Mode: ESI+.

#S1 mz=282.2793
95.085; I=36 C7H11+
97.065; I=14 C6H9O+
97.101; I=55 C7H13+
100.076; I=24 C5H10NO+
107.086; I=9
109.101; I=36 C8H13+
111.080; I=21 C7H11O+
111.117; I=40 C8H15+
114.091; I=43 C6H12NO+
121.101; I=31 C9H13+
123.117; I=19 C9H15+
125.096; I=22 C8H13O+
125.132; I=13 C9H17+
128.107; I=46 C7H14NO+
135.117; I=48 C10H15+
137.133; I=15 C10H17+
139.112; I=19 C9H15O+
142.123; I=34 C8H16NO+
149.133; I=52 C11H17+
151.148; I=20 C11H19+
153.127; I=18 C10H17O+
156.138; I=28 C9H18NO+
163.148; I=36
165.164; I=15 C12H21+
167.144; I=12 C11H19O+
170.154; I=24 C10H20NO+
177.164; I=22
184.170; I=20 C11H22NO+ loss of C7H14
191.179; I=17
195.175; I=10 C13H23O+ loss of C5H13N
198.185; I=23 C12H24NO+ loss of C6H12
212.201; I=24 C13H26NO+ loss of C5H10
226.217; I=23 C14H28NO+ loss of C4H8
247.242; I=221 C18H31+ loss of H2O + NH3
265.253; I=234 C18H33O+ loss of NH3
282.279; I=999 C18H36NO+ (precursor)
Result: A weak lead: FA 18:1 amide, C18H35NO, [M+H]+. It comes off at 30.7 min.

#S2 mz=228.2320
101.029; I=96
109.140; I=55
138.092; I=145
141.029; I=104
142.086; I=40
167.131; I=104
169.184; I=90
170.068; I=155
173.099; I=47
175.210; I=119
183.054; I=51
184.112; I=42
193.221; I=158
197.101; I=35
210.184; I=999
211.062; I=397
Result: Best ion formula, uncertain: C14H30NO+. This scan alone may not settle the call. Much of the strong signal is not assigned to this ion. It comes off at 30.8 min.

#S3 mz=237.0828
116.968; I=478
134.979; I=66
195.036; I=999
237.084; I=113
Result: Reads as calcium adduct ion (CaC8H21O3S+). It comes off at 30.9 min.

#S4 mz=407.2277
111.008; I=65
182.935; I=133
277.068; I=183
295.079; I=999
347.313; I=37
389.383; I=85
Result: Ion formula C20H39O4S2+; adduct and structure open. This scan alone may not settle the call. Much of the strong signal is not assigned to this ion. It comes off at 30.9 min.

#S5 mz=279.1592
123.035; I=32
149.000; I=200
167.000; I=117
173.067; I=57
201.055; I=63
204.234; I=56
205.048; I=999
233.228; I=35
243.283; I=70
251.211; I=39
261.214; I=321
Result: Ion formula C16H23O4+; adduct and structure open. This scan alone may not settle the call. Much of the strong signal is not assigned to this ion. It comes off at 30.9 min.

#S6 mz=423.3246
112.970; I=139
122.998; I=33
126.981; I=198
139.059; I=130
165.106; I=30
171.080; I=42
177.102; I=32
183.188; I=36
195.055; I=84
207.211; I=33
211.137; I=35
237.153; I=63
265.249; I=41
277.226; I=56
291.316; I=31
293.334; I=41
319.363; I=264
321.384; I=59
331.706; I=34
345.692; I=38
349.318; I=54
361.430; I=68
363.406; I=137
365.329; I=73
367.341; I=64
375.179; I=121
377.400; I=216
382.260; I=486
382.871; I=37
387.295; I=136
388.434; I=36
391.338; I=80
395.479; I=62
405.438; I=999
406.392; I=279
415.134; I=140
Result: Best ion formula, uncertain: C27H44NaO2+. Another ion of the same compound would help confirm this. Much of the strong signal is not assigned to this ion. It comes off at 31.0 min.

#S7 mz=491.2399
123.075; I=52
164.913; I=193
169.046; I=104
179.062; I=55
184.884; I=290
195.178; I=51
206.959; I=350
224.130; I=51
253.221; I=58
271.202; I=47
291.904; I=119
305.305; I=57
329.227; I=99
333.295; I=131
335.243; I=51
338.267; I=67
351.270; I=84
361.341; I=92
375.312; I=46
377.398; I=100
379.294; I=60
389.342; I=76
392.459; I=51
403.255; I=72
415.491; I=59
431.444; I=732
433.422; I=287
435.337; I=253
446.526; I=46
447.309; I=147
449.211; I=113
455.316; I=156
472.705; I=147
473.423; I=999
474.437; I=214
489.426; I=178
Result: Best ion formula, uncertain: C25H35N2O8+. This scan alone may not settle the call. Much of the strong signal is not assigned to this ion. It comes off at 31.0 min.

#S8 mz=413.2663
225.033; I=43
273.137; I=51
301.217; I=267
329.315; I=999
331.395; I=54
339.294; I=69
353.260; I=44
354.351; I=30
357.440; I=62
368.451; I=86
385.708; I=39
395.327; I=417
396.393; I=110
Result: Ion formula C24H38NaO4+; adduct and structure open. This scan alone may not settle the call. Much of the strong signal is not assigned to this ion. It comes off at 31.1 min.

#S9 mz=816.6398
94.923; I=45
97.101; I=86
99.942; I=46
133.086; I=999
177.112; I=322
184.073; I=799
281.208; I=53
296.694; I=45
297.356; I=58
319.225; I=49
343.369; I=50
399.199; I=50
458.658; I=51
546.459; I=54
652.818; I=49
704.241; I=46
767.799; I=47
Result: Low-mass fragments fit 133.086 C6H13O3+, 97.101 C7H13+. Often a marker: 133.086 (polyethylene glycol unit); isomers are possible. It comes off at 31.1 min.

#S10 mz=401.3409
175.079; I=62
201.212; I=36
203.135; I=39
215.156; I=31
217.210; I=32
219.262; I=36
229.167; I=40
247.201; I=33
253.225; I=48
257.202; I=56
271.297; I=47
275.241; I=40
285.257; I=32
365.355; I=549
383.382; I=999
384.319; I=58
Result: Ion formula C27H45O2+; adduct and structure open. This scan alone may not settle the call. Much of the strong signal is not assigned to this ion. It comes off at 31.2 min.

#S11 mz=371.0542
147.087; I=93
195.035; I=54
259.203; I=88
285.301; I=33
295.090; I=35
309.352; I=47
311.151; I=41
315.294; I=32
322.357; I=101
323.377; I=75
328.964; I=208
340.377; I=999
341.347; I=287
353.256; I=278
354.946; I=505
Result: Likely metal adduct ion. This scan alone may not settle the call. It comes off at 31.2 min.

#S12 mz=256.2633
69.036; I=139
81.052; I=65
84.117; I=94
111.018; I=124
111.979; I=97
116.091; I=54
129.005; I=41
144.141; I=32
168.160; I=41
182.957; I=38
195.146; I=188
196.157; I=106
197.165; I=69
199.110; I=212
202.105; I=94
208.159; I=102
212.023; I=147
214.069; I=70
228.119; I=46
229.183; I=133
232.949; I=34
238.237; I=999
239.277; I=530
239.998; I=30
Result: Best ion formula, uncertain: C16H34NO+. This scan alone may not settle the call. Much of the strong signal is not assigned to this ion. It comes off at 31.3 min.

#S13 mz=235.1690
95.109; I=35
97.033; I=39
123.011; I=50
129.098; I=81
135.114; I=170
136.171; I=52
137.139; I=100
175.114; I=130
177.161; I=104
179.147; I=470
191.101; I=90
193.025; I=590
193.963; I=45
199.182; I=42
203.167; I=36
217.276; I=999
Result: Best ion formula, uncertain: C15H23O2+. This scan alone may not settle the call. Much of the strong signal is not assigned to this ion. It comes off at 31.3 min.

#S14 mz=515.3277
347.140; I=171 C19H24O4P+
403.203; I=999 C23H32O4P+
459.266; I=425 C27H40O4P+ loss of C4H8
515.327; I=54 C31H48O4P+ (precursor)
Result: Likely formula C31H47O4P ([M+H]+, ion C31H48O4P+). It comes off at 31.3 min.

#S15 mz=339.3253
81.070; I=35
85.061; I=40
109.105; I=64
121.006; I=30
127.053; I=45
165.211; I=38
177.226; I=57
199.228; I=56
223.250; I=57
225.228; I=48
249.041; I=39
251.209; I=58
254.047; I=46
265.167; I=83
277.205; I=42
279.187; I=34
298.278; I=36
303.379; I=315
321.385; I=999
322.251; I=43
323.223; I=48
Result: Ion formula C22H43O2+; adduct and structure open. This scan alone may not settle the call. Much of the strong signal is not assigned to this ion. It comes off at 31.4 min.

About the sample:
Organism or sample type: Homo sapiens
Acquired on: LTQ Orbitrap Velos
Sample metadata: method: lipidomics, positive mode; treatment: MERS-CoV delta4b mutant infection; time: 0 hours; material: Calu-3 2B4 cells
Data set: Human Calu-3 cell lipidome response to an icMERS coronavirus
